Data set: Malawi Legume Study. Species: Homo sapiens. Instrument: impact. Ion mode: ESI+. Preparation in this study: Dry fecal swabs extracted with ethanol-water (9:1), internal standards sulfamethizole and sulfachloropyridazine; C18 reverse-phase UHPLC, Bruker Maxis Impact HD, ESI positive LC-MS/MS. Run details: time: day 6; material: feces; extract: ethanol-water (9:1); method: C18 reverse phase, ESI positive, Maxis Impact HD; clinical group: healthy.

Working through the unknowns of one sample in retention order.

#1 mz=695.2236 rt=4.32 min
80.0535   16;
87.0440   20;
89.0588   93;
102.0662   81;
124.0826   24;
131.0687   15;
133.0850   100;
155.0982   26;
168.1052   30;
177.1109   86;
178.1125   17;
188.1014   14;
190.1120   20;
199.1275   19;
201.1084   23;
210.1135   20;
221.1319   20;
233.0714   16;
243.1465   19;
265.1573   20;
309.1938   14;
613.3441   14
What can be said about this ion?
By mass alone: 89.0588 C4H9O2+, 87.0440 C4H7O2+. Possible markers: 89.0588 (polyethylene glycol unit).

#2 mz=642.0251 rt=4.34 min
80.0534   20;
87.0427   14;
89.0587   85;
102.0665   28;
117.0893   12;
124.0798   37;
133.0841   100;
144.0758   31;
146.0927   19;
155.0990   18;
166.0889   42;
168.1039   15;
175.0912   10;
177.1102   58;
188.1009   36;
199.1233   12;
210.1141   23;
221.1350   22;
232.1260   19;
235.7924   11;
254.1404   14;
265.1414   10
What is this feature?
By mass alone: 144.0758 C5H10N3O2+, 89.0587 C4H9O2+. Possible markers: 89.0587 (polyethylene glycol unit).

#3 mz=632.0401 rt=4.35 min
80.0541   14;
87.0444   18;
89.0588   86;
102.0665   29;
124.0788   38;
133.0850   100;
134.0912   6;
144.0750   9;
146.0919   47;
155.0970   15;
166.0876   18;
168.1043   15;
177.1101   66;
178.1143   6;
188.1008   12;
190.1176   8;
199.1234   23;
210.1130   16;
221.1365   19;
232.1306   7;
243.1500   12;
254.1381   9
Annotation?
By mass alone: 166.0876 C9H12NO2+, 89.0588 C4H9O2+, 87.0444 C4H7O2+. Possible markers: 89.0588 (polyethylene glycol unit).

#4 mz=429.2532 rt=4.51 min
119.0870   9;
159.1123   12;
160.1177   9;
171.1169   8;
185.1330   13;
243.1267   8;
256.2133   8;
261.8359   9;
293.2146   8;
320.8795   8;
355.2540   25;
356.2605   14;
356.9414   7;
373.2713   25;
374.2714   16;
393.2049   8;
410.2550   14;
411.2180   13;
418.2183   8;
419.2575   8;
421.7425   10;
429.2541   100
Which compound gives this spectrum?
Mass differences fit C2H2O3 to 355.2540. By mass alone: 171.1169 C13H15+.

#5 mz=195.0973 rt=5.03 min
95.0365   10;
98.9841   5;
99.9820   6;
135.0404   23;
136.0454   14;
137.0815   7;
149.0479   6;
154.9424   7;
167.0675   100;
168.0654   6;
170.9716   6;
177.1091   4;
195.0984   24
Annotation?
Tentative formulas, best first: C6H15N2O5+ 0.24.

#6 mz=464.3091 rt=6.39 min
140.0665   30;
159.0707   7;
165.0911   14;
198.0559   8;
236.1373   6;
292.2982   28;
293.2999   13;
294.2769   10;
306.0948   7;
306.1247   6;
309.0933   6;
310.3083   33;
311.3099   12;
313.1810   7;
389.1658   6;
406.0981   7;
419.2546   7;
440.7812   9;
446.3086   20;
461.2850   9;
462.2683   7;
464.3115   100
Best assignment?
Unknown.

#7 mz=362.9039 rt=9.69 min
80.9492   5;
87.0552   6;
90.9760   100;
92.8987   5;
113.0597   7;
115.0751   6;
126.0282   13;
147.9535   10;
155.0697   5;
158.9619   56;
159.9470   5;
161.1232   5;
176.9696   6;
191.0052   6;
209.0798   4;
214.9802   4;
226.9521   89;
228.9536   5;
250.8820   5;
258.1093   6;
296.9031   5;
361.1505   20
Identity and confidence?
Reads as inorganic or metal-containing ion. This scan alone may not settle the call. (p = 0.63)
